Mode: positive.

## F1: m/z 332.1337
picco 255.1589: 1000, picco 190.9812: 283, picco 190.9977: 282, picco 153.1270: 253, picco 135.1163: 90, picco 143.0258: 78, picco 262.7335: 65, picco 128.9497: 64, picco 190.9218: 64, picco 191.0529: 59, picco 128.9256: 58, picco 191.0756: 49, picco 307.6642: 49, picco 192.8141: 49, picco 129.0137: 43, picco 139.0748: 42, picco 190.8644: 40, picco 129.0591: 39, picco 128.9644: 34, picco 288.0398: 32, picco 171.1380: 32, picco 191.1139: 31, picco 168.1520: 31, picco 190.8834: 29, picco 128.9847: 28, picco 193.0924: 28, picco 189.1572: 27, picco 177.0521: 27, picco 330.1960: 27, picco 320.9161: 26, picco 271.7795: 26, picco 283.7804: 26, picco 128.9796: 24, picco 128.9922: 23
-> Not annotated. tR 366 s.

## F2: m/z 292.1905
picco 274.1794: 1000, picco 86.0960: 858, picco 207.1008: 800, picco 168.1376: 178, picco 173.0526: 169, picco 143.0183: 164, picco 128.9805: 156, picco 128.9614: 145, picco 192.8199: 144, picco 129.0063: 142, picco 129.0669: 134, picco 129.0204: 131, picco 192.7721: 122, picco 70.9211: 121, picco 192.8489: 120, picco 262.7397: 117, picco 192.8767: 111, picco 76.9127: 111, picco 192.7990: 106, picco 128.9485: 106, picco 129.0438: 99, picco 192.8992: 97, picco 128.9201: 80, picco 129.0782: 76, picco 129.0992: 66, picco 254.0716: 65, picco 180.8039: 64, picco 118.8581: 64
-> Formula candidates: C17H26NO3+ 0.90. If right, neutral C17H25NO3, [M+H]+. Assuming C17H26NO3+: fragments: 274.1794 C17H24NO2+, 207.1008 C12H15O3+, 168.1376 C10H18NO+, 86.0960 C5H12N+. Mass differences fit H2O to 274.1794. tR 424 s.

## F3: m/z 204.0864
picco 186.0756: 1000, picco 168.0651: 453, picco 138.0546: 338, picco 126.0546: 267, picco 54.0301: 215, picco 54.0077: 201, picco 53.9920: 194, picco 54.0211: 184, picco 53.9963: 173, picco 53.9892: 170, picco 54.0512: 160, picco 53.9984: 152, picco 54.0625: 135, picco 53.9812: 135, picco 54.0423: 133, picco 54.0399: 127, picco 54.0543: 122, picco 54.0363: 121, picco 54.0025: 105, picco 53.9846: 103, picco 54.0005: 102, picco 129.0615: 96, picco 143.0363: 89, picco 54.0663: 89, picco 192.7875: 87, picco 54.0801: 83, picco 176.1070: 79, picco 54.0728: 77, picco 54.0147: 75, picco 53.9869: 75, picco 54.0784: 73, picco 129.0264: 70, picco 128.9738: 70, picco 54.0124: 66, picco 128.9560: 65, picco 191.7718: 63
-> Ion formula C8H14NO5+; adduct and structure open. tR 405 s.

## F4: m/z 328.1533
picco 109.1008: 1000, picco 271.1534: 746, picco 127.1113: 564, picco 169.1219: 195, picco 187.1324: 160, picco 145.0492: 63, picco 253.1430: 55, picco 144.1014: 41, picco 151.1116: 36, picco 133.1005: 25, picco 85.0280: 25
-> Unknown. tR 410 s.

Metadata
Organism or sample type: Homo sapiens
Instrument: LTQ Orbitrap
Study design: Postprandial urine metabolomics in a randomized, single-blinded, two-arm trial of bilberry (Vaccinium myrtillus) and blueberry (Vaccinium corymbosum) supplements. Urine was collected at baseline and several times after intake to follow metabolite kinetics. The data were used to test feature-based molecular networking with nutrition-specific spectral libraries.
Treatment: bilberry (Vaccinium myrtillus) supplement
Material: urine
Time: 48 h
Method: positive ionization, DDA, LTQ Orbitrap
Data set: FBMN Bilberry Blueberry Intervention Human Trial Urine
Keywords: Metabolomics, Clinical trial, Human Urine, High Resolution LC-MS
